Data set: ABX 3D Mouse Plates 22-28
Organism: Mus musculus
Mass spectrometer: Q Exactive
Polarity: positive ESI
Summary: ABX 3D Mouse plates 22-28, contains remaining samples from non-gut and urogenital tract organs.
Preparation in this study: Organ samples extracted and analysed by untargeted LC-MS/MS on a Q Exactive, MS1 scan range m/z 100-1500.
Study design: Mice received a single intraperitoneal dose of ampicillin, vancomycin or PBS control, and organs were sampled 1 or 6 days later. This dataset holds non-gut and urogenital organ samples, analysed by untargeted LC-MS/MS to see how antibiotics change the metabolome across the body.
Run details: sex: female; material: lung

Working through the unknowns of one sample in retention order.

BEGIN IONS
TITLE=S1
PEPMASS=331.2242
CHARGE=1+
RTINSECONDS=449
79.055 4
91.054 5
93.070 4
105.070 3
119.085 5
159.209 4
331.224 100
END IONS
Best ion formula, uncertain: C19H32NaO3+.
Peak assignments: 79.055 C6H7+; 91.054 C7H7+; 93.070 C7H9+; 105.070 C8H9+; 119.085 C9H11+; 331.224 C19H32NaO3+ (precursor)

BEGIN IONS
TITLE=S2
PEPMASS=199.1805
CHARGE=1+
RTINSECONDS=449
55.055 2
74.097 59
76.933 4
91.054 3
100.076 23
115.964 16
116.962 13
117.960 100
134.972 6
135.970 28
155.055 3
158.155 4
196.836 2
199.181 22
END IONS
Ion C11H23N2O+, likely [M+H]+ of C11H22N2O; structure open. Some main peaks are unassigned, so the spectrum may be mixed.

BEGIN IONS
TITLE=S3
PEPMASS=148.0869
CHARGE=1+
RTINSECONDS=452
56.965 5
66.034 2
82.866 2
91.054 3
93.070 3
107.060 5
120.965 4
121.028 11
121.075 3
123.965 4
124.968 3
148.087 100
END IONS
Best ion formula, uncertain: C8H10N3+.

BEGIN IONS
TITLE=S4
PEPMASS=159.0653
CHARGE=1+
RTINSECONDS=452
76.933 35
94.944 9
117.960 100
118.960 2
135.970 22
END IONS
Likely inorganic or metal-containing ion.

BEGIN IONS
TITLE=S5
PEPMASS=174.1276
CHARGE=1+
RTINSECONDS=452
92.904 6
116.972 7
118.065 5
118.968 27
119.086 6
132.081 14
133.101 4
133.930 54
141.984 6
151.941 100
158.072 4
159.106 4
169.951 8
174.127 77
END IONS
Best ion formula, uncertain: C12H16N+. A better scan would help confirm this. Some main peaks are unassigned, so the spectrum may be mixed.

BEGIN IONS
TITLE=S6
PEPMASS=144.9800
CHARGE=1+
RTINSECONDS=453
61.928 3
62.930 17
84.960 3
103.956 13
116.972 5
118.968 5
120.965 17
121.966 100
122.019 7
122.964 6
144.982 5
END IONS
Likely inorganic or metal-containing ion.

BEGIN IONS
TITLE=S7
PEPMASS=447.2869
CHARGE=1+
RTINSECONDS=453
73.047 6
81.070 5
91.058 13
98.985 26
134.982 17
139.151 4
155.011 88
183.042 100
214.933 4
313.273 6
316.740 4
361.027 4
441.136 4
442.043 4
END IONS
Best ion formula, uncertain: C23H44O6P+. This ion alone may not settle the call.
Peak assignments: 81.070 C6H9+; 98.985 H4O4P+; 155.011 C3H8O5P+; 183.042 C5H12O5P+; 313.273 C19H37O3+

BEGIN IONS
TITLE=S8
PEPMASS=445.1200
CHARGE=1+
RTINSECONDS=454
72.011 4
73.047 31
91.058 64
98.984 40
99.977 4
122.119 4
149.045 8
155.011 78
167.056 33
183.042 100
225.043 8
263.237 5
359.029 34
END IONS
Likely metal adduct ion.
